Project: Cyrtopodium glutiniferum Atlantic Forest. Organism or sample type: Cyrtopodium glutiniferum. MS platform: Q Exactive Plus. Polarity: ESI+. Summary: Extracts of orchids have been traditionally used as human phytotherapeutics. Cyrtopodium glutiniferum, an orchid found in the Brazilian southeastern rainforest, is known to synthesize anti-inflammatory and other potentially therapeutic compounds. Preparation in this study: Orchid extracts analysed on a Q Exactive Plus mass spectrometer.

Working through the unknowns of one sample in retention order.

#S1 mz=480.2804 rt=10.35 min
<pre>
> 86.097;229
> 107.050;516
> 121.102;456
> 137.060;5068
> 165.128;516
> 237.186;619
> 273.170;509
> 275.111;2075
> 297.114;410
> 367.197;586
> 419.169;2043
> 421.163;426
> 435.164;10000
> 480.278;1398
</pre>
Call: Ion formula probably C22H42NO10+. This ion alone may not settle the call. Much of the strong signal is not assigned to this ion.

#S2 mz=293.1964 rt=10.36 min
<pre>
> 69.071;5843 C5H9+
> 81.071;4645 C6H9+
> 85.029;3077 C4H5O2+
> 93.071;3013 C7H9+
> 95.086;3460 C7H11+ loss of C7H18O6
> 105.071;2891 C8H9+ loss of C6H20O6
> 119.086;3332 C9H11+ loss of C5H18O6
> 131.049;4395 C9H7O+ loss of C5H22O5
> 155.071;3514 C8H11O3+ loss of C6H18O3
> 161.133;3419 C12H17+ loss of C2H12O6
> 197.154;5975 C12H21O2+ loss of C2H8O4
> 221.154;3368 C14H21O2+ loss of H8O4
> 239.165;10000 C14H23O3+ loss of 3 H2O
> 257.175;2886 C14H25O4+ loss of 2 H2O
</pre>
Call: Likely formula C14H28O6 ([M+H]+, ion C14H29O6+).

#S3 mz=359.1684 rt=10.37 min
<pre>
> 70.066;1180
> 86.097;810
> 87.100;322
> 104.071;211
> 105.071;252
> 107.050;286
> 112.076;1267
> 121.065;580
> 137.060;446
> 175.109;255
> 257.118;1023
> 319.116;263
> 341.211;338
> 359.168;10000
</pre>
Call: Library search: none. No formula scored well. Small ions: 137.060 C8H9O2+, 121.065 C8H9O+, 112.076 C6H10NO+, 107.050 C7H7O+, 105.071 C8H9+, 104.071 C4H10NO2+, 86.097 C5H12N+, 70.066 C4H8N+. Often a marker: 86.097 (leucine or isoleucine immonium), 70.066 (proline immonium); isomers are possible.

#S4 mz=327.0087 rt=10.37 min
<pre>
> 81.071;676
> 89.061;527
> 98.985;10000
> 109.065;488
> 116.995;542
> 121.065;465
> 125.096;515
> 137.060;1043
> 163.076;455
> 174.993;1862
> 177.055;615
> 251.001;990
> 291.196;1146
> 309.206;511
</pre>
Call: Ion formula probably C9H19Cl3O4P+.

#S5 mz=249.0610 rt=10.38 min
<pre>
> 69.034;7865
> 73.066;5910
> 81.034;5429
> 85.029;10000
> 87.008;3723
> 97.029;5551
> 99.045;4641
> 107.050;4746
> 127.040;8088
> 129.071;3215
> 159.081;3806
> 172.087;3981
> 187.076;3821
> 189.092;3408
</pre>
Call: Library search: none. No formula scored well. Neutral losses: C6H10O5 to 87.008. Small ions: 127.040 C6H7O3+, 99.045 C5H7O2+, 97.029 C5H5O2+, 87.008 C3H3O3+, 85.029 C4H5O2+, 81.034 C5H5O+, 73.066 C4H9O+.

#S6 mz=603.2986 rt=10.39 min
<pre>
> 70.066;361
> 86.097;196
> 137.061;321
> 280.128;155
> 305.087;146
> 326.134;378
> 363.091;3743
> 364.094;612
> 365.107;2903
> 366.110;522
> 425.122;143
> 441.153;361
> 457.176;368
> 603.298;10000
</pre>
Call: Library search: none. No formula scored well. Small ions: 137.061 C8H9O2+, 86.097 C5H12N+, 70.066 C4H8N+.

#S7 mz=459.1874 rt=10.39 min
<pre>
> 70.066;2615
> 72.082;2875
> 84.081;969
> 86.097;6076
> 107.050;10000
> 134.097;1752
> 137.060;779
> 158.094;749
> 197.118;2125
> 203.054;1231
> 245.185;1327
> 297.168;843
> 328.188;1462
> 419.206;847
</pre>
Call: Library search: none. No formula scored well. Small ions: 158.094 C6H12N3O2+, 134.097 C9H12N+, 107.050 C7H7O+, 86.097 C5H12N+, 84.081 C5H10N+, 72.082 C4H10N+, 70.066 C4H8N+. Often a marker: 86.097 (leucine or isoleucine immonium), 70.066 (proline immonium); isomers are possible.

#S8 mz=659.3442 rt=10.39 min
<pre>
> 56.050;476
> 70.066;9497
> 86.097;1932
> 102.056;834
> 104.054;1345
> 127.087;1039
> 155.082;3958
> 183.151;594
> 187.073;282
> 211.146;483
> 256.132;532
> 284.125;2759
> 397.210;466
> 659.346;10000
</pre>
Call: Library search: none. No formula scored well. Small ions: 155.082 C7H11N2O2+, 127.087 C6H11N2O+, 102.056 C4H8NO2+, 86.097 C5H12N+, 70.066 C4H8N+. Often a marker: 86.097 (leucine or isoleucine immonium), 70.066 (proline immonium); isomers are possible.

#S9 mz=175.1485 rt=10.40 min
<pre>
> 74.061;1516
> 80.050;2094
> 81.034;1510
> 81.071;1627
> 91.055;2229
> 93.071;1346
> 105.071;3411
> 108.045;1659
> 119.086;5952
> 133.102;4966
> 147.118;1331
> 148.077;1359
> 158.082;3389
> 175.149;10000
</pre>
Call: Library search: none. No formula scored well. Neutral losses: C2H4 to 147.118, C3H6 to 133.102, C4H8 to 119.086. Small ions: 147.118 C11H15+, 133.102 C10H13+, 119.086 C9H11+, 105.071 C8H9+, 93.071 C7H9+, 91.055 C7H7+, 81.071 C6H9+. Often a marker: 91.055 (benzyl or tropylium); isomers are possible.

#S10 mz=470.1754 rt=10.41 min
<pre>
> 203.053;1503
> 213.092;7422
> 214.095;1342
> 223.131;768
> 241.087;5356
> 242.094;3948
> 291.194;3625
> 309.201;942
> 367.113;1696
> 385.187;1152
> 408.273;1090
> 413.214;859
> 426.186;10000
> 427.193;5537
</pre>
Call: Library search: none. No formula scored well. Neutral losses: CO2 to 426.186.

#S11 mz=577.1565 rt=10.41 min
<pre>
> 85.029;633 C4H5O2+
> 103.040;858 C4H7O3+
> 127.040;487 C6H7O3+
> 271.061;876 C15H11O5+
> 283.061;2207 C16H11O5+
> 284.068;1384
> 295.061;1875 C17H11O5+
> 313.071;10000 C17H13O6+
> 314.075;1656
> 337.071;1176 C19H13O6+
> 397.093;451 C21H17O8+ loss of C6H12O6
> 559.146;1696 C27H27O13+ loss of H2O
> 560.150;457
> 577.157;2761 precursor
</pre>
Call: Tentatively Vitexin 6''-(3-hydroxy-3-methylglutarate), CC(O)(CC(=O)O)CC(=O)OCC1OC(c2c(O)cc(O)c3c(=O)cc(-c4ccc(O)cc4)oc23)C(O)C(O)C1O or a related isomer (C27H28O14, [M+H]+).
Candidates for C27H28O14 [M+H]+, with the chance of each: Vitexin 6''-(3-hydroxy-3-methylglutarate), CC(O)(CC(=O)O)CC(=O)OCC1OC(c2c(O)cc(O)c3c(=O)cc(-c4ccc(O)cc4)oc23)C(O)C(O)C1O (0.34); something else (0.66)

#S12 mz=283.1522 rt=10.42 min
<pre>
> 67.055;329 C5H7+
> 81.071;598 C6H9+
> 89.060;1263 C4H9O2+ loss of C9H15NaO3
> 93.070;327 C7H9+ loss of C6H15NaO5
> 95.086;560 C7H11+ loss of C6H13NaO5
> 107.086;304 C8H11+ loss of C5H13NaO5
> 114.962;1407
> 133.086;546 C6H13O3+ loss of C7H11NaO2
> 171.024;466
> 240.079;718
> 251.071;386
> 265.142;709 C13H22NaO4+ loss of H2O
> 268.073;332
> 283.152;10000 precursor
</pre>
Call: Ion formula probably C13H24NaO5+.

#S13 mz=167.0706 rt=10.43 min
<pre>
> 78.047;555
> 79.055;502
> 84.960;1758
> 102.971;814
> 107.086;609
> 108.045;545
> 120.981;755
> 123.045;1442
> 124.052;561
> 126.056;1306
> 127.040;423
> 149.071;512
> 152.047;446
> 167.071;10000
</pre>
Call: The ion is C9H11O3+.

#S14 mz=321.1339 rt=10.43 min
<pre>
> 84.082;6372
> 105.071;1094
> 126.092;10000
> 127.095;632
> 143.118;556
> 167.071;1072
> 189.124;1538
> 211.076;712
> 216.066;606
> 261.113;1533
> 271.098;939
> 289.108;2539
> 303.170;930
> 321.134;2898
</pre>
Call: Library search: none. No formula scored well. Neutral losses: CH4O to 289.108, C2H4O2 to 261.113. Small ions: 143.118 C7H15N2O+, 126.092 C7H12NO+, 105.071 C8H9+, 84.082 C5H10N+. Often a marker: 84.082 (lysine or pipecolate immonium); isomers are possible.

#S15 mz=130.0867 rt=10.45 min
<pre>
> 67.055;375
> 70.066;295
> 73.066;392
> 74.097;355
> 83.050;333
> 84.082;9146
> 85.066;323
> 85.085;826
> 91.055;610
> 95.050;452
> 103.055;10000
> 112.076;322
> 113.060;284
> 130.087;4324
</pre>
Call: Likely formula C6H11NO2 ([M+H]+, ion C6H12NO2+).

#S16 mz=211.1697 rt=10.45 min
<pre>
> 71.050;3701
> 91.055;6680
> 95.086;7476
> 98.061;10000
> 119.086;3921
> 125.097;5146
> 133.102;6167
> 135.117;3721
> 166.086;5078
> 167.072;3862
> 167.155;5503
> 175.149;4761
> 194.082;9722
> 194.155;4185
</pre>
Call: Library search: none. No formula scored well. Neutral losses: 2 H2O to 175.149. Small ions: 167.155 C10H19N2+, 135.117 C10H15+, 125.097 C8H13O+, 95.086 C7H11+.

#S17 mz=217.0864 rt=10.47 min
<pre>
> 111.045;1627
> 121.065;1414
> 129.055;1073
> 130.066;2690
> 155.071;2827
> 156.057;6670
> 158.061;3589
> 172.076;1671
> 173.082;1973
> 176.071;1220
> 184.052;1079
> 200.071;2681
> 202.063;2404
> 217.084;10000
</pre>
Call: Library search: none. No formula scored well. Small ions: 121.065 C8H9O+, 111.045 C6H7O2+.

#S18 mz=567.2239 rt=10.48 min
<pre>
> 103.055;3179 C8H7+
> 131.050;10000 C9H7O+
> 137.060;7910 C8H9O2+
> 161.060;4065 C10H9O2+
> 163.076;9785 C10H11O2+
> 167.071;3223 C9H11O3+
> 175.076;2732 C11H11O2+
> 179.071;1763 C10H11O3+
> 183.066;2666 C9H11O4+
> 187.076;1813 C12H11O2+
> 205.086;2291
> 339.123;2031
> 340.131;2280
> 371.151;2025 C21H23O6+ loss of C10H12O4
</pre>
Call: Likely formula C31H36O11 ([M+H-H2O]+, ion C31H35O10+).
Candidates for C31H36O11 [M+H-H2O]+, with the chance of each: Hedyotol C, COc1cc(C(O)C(CO)Oc2c(OC)cc(C3OCC4C(c5ccc(O)c(OC)c5)OCC34)cc2OC)ccc1O (0.07); COc1ccc(C(O)C(CO)Oc2c(OC)cc(C3OCC4C(c5ccc(O)c(OC)c5)OCC34)cc2OC)cc1O (0.05); something else (0.88)

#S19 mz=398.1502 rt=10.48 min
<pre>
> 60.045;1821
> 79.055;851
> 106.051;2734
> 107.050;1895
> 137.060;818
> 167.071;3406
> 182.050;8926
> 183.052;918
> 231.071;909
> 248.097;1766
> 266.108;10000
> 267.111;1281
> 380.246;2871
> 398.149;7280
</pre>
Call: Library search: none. No formula scored well. Neutral losses: C5H8O4 to 266.108. Small ions: 107.050 C7H7O+, 106.051 C3H8NO3+, 79.055 C6H7+.

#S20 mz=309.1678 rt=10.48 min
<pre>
> 67.055;1332 C5H7+
> 69.071;1299 C5H9+
> 79.055;1877 C6H7+
> 81.071;2367 C6H9+
> 91.055;1571 C7H7+
> 93.070;1305 C7H9+
> 95.086;1909 C7H11+
> 107.086;2030 C8H11+
> 119.086;1281 C9H11+ loss of C6H15NaO5
> 121.065;3806 C8H9O+ loss of C7H17NaO4
> 147.044;5254 C9H7O2+ loss of C6H19NaO3
> 273.185;1493
> 291.196;3875
> 309.168;10000 precursor
</pre>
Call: Likely formula C15H26O5 ([M+Na]+, ion C15H26NaO5+).

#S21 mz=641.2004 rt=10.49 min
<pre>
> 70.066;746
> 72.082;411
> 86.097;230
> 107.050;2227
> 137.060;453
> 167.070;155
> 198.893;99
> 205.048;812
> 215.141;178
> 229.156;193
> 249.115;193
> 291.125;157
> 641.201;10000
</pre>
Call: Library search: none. No formula scored well. Small ions: 107.050 C7H7O+, 86.097 C5H12N+, 72.082 C4H10N+, 70.066 C4H8N+. Often a marker: 70.066 (proline immonium); isomers are possible.

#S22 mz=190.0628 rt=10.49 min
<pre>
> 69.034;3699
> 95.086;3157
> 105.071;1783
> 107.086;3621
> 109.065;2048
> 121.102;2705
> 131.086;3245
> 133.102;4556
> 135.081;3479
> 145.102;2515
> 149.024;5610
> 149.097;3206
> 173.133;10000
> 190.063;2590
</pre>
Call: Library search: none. No formula scored well. Small ions: 149.024 C8H5O3+, 109.065 C7H9O+, 107.086 C8H11+, 95.086 C7H11+, 69.034 C4H5O+. Often a marker: 149.024 (phthalate); isomers are possible.

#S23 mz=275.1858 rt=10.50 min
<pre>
> 67.055;3894 C5H7+
> 81.071;3687 C6H9+ loss of C8H18O5
> 91.055;2515 C7H7+ loss of C7H20O5
> 95.086;10000 C7H11+ loss of C7H16O5
> 101.060;2751 C5H9O2+ loss of C9H18O3
> 105.070;2374 C8H9+ loss of C6H18O5
> 107.050;4600 C7H7O+ loss of C7H20O4
> 109.102;3115 C8H13+ loss of C6H14O5
> 113.097;3123 C7H13O+ loss of C7H14O4
> 119.086;2905 C9H11+ loss of C5H16O5
> 129.055;3743 C6H9O3+ loss of C8H18O2
> 161.133;2629 C12H17+ loss of C2H10O5
> 221.154;2578 C14H21O2+ loss of 3 H2O
> 239.163;3145
</pre>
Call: Likely formula C14H26O5 ([M+H]+, ion C14H27O5+).

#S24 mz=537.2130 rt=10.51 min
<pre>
> 85.029;808 C4H5O2+
> 107.050;732 C7H7O+
> 131.050;1881 C9H7O+
> 137.060;10000 C8H9O2+
> 161.060;809 C10H9O2+
> 163.076;1559 C10H11O2+
> 167.071;739 C9H11O3+
> 175.076;2627 C11H11O2+
> 177.055;592 C10H9O3+
> 187.076;810 C12H11O2+
> 255.159;682
> 311.129;1250 C19H19O4+
> 323.128;770
> 325.144;660
</pre>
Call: Ion formula probably C30H33O9+.
Candidates for C30H34O10 [M+H-H2O]+, with the chance of each: COc1cc(C(O)C(CO)Oc2ccc(C3Oc4c(OC)cc(C=CCO)cc4C3CO)cc2OC)ccc1O (0.18); something else (0.82)

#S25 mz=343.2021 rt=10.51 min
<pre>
> 72.082;2318 C4H10N+
> 89.060;464
> 89.108;3726 C4H13N2+
> 133.086;283
> 179.086;450 C14H11+ loss of C6H16N2O3
> 197.097;1810 C14H13O+ loss of C6H14N2O2
> 198.100;246
> 205.071;416
> 207.080;694
> 255.102;10000 C16H15O3+ loss of C4H12N2
> 256.106;2622
> 325.108;272
> 327.202;589
> 343.204;1838 precursor
</pre>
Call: Likely formula C20H26N2O3 ([M+H]+, ion C20H27N2O3+).

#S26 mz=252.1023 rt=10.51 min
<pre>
> 81.034;207
> 85.029;253
> 91.055;216
> 93.071;280
> 95.086;251
> 97.066;217
> 98.985;1030
> 107.050;9609 C7H7O+ loss of C9H7NO
> 108.053;844
> 146.060;10000 C9H8NO+ loss of C7H6O
> 147.064;1148
> 158.061;498 C10H8NO+ loss of C6H6O
> 235.135;276
> 252.104;1589 precursor
</pre>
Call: Likely formula C16H13NO2 ([M+H]+, ion C16H14NO2+).
Candidates for C16H13NO2 [M+H]+, with the chance of each: 1-[(4-hydroxyphenyl)methyl]indole-3-carbaldehyde, O=Cc1cn(Cc2ccc(O)cc2)c2ccccc12 (0.10); something else (0.90)

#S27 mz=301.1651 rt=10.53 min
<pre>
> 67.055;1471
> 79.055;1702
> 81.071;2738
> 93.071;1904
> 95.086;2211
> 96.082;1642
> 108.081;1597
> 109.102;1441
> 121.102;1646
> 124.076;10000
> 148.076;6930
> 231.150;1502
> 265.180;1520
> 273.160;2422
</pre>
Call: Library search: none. No formula scored well. Neutral losses: C6H12O6 to 121.102. Small ions: 148.076 C9H10NO+, 124.076 C7H10NO+, 121.102 C9H13+, 109.102 C8H13+, 108.081 C7H10N+, 96.082 C6H10N+, 95.086 C7H11+, 93.071 C7H9+, 81.071 C6H9+, 67.055 C5H7+.

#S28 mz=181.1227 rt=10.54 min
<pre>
> 83.050;2554 C5H7O+ loss of C6H10O
> 93.071;4670 C7H9+ loss of C4H8O2
> 107.086;3374 C8H11+ loss of C3H6O2
> 111.045;6333 C6H7O2+ loss of C5H10
> 112.967;3574
> 121.065;3098 C8H9O+ loss of C3H8O
> 121.102;3516 C9H13+ loss of C2H4O2
> 122.061;2754
> 130.978;3335
> 135.117;2822 C10H15+ loss of CH2O2
> 136.076;4724
> 154.123;10000
> 163.087;2649
> 164.071;4639
</pre>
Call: The ion is C11H17O2+.

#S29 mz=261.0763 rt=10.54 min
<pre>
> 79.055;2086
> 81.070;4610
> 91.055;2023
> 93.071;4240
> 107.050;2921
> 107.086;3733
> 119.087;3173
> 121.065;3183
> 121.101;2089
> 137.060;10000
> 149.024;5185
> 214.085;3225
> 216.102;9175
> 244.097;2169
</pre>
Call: The ion is C14H13O5+. This ion alone may not settle the call.
